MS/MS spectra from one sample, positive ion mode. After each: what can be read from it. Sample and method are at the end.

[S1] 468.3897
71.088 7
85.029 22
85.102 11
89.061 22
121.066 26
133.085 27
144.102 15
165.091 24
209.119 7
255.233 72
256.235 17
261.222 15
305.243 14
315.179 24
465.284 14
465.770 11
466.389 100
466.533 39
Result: Ion formula probably C24H54NO7+. A better scan would help confirm this. Eluted at 474 s.

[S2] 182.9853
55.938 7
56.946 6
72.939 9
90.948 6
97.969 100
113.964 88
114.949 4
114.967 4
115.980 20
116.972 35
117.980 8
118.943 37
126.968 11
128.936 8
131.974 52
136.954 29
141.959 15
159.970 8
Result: Likely inorganic or metal-containing ion. (p = 0.80). Eluted at 801 s.

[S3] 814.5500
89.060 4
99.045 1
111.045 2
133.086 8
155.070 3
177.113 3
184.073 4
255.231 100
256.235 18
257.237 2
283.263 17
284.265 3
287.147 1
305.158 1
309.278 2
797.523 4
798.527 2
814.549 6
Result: Ion formula probably C40H80NO15+. (p = 0.65). Eluted at 484 s.
Peak formulas, by exact mass: 255.231 C16H31O2+; 283.263 C18H35O2+; 797.523 C40H77O15+ loss of NH3; 814.549 C40H80NO15+ precursor
Structure candidates for C40H76O15 [M+NH4]+, most likely first: CCCCCCCCCCCCCC(=O)OCCOCCOCCOCCOCCOCCOCCOCCOCCOCCOC(=O)CCCCC(=O)O (in silico) 16%; something else 84%

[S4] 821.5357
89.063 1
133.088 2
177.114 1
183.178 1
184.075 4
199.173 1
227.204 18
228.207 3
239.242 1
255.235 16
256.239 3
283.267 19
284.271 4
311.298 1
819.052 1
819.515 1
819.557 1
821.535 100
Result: Ion formula probably C44H79NaO10P+. Another ion of the same compound would help confirm this. (p = 0.54). Eluted at 628 s.
Peak formulas, by exact mass: 227.204 C14H27O2+; 255.235 C16H31O2+; 283.267 C18H35O2+; 311.298 C20H39O2+; 821.535 C44H79NaO10P+ precursor

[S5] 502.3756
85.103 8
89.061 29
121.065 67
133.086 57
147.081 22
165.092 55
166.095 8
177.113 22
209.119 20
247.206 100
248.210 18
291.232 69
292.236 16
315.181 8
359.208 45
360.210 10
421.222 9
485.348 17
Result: [M+NH4]+ of C27H48O7; a weak lead is CCCCCCCCCc1ccc(OCCOCCOCCOCCOCCOCCO)cc1 or something close to it. Class: Benzene and substituted derivatives. (p = 0.51). Eluted at 461 s.
Peak formulas, by exact mass: 85.103 C6H13+; 121.065 C8H9O+; 147.081 C10H11O+; 165.092 C10H13O2+; 209.119 C12H17O3+; 247.206 C17H27O+; 315.181 C16H27O6+; 359.208 C18H31O7+; 485.348 C27H49O7+ loss of NH3
Structure candidates for C27H48O7 [M+NH4]+, most likely first: CCCCCCCCCc1ccc(OCCOCCOCCOCCOCCOCCO)cc1 37%; CCCCCCC(C)(C)c1ccc(OCCOCCOCCOCCOCCOCCO)cc1 29%; CCC(C)CCC(CC)c1ccc(OCCOCCOCCOCCOCCOCCO)cc1 4%; something else 30%

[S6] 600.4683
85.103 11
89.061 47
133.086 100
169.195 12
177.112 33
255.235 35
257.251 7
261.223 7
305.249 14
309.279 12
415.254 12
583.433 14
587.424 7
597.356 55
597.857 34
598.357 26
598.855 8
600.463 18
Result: [M+NH4]+ of C30H62O10; a weak lead is Polidocanol, CCCCCCCCCCCCOCCOCCOCCOCCOCCOCCOCCOCCOCCO or something close to it. Class: Organooxygen compounds. (p = 0.58). Eluted at 471 s.
Peak formulas, by exact mass: 85.103 C6H13+; 89.061 C4H9O2+; 169.195 C12H25+; 177.112 C8H17O4+; 255.235 C16H31O2+; 257.251 C16H33O2+; 261.223 C18H29O+; 305.249 C20H33O2+; 309.279 C20H37O2+; 415.254 C18H39O10+
Structure candidates for C30H62O10 [M+NH4]+, most likely first: Polidocanol, CCCCCCCCCCCCOCCOCCOCCOCCOCCOCCOCCOCCOCCO 58%; CCCCCCOCCOCCOCCOCCOCCOCCOCCOCCOCCOCCCCCC 14%; CCCCCCCOCCOCCOCCOCCOCCOCCOCCOCCOCCOCCCCC 4%; CCCCCCCCOCCOCCOCCOCCOCCOCCOCCOCCOCCOCCCC 3%; something else 21%

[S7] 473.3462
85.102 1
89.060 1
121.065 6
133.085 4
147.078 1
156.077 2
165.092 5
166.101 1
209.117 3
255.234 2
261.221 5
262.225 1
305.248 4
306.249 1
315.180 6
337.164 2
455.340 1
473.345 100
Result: Likely formula C24H50O7 ([M+Na]+, ion C24H50NaO7+). Class: Organooxygen compounds. Another ion of the same compound would help confirm this. (p = 0.72). Eluted at 474 s.
Peak formulas, by exact mass: 85.102 C6H13+; 121.065 C8H9O+; 165.092 C10H13O2+; 255.234 C16H31O2+; 315.180 C14H28NaO6+; 455.340 C24H48NaO6+ loss of H2O; 473.345 C24H50NaO7+ precursor

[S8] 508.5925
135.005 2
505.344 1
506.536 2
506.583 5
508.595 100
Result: Likely inorganic or metal-containing ion. (p = 0.80). Eluted at 711 s.

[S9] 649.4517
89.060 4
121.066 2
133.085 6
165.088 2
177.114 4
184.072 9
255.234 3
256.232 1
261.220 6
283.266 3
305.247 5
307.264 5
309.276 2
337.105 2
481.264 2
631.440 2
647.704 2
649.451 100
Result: Mass differences fit H2O to 631.440. Small ions: 89.060 C4H9O2+. Eluted at 470 s.

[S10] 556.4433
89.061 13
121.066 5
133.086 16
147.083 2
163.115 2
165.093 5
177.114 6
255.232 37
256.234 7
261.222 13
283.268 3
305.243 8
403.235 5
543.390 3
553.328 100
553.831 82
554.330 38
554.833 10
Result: Ion formula probably C28H62NO9+. Much of the strong signal is not assigned to this ion. Eluted at 473 s.

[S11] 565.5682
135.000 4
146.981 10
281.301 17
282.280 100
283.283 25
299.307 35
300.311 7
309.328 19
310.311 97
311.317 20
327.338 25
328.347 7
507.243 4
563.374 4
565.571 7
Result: [M+H]+ of C36H72N2O2; a weak lead is N-[2-(hexadecanoylamino)ethyl]octadecanamide, CCCCCCCCCCCCCCCCCC(=O)NCCNC(=O)CCCCCCCCCCCCCCC or something close to it. (p = 0.65). Eluted at 787 s.
Peak formulas, by exact mass: 282.280 C18H36NO+; 299.307 C18H39N2O+; 309.328 C20H41N2+; 310.311 C20H40NO+; 327.338 C20H43N2O+; 565.571 C36H73N2O2+ precursor
Structure candidates for C36H72N2O2 [M+H]+, most likely first: N-[2-(hexadecanoylamino)ethyl]octadecanamide, CCCCCCCCCCCCCCCCCC(=O)NCCNC(=O)CCCCCCCCCCCCCCC 65%; something else 35%

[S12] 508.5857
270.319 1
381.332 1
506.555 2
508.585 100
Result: Ion formula probably C35H74N+. A better scan would help confirm this. Eluted at 773 s.

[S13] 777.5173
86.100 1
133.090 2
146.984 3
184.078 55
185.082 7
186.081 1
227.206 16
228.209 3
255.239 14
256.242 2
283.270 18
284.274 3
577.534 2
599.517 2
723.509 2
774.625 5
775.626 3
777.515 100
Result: Ion formula probably C43H74N2O8P+. Another ion of the same compound would help confirm this. (p = 0.67). Eluted at 631 s.
Peak formulas, by exact mass: 146.984 C4H4O4P+; 184.078 C12H10NO+; 723.509 C40H72N2O7P+ loss of C3H2O; 777.515 C43H74N2O8P+ precursor

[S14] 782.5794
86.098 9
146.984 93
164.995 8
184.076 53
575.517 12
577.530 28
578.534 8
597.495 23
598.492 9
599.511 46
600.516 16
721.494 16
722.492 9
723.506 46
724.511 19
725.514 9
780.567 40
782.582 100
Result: Mass differences fit C3H9N to 723.506. Small ions: 86.098 C5H12N+. Eluted at 740 s.

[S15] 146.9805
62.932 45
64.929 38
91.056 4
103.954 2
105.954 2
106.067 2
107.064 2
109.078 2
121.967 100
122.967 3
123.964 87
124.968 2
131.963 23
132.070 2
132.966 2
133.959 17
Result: Likely inorganic or metal-containing ion. (p = 0.80). Eluted at 789 s.

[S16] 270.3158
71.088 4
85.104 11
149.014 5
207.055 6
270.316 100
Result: Composition C18H40N+; not identified further. Eluted at 472 s.

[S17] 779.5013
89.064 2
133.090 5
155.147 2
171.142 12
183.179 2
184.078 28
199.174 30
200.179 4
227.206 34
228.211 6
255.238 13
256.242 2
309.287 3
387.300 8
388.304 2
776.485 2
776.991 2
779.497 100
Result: Ion formula probably C42H77KO8P+. Another ion of the same compound would help confirm this. Eluted at 544 s.

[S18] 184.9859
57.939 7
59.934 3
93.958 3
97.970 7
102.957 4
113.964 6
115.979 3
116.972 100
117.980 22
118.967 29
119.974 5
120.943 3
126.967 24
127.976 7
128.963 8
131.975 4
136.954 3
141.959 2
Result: Likely inorganic or metal-containing ion. (p = 0.80). Eluted at 795 s.

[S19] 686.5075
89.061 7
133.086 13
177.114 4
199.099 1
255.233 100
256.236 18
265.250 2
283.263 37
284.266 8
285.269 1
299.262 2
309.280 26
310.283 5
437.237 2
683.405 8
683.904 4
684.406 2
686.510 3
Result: Ion formula probably C34H72NO12+. The call may need more than this one scan. (p = 0.56). Eluted at 492 s.
Peak formulas, by exact mass: 89.061 C4H9O2+; 177.114 C8H17O4+; 255.233 C16H31O2+; 283.263 C18H35O2+; 309.280 C20H37O2+; 686.510 C34H72NO12+ precursor
Structure candidates for C34H68O12 [M+NH4]+, most likely first: CCCCCCCCCCCCOCCOCCOCCOCCOCCOCCOCCOCCOCCOCCOC(C)=O 23%; something else 77%

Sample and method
Source given for the study: food metagenome
MS platform: maXis
Sample: method: C18 RP-UHPLC, positive polarity, Bruker maXis Impact; extract: ethanol
Data set: GFOP - Food - Plate5 meat
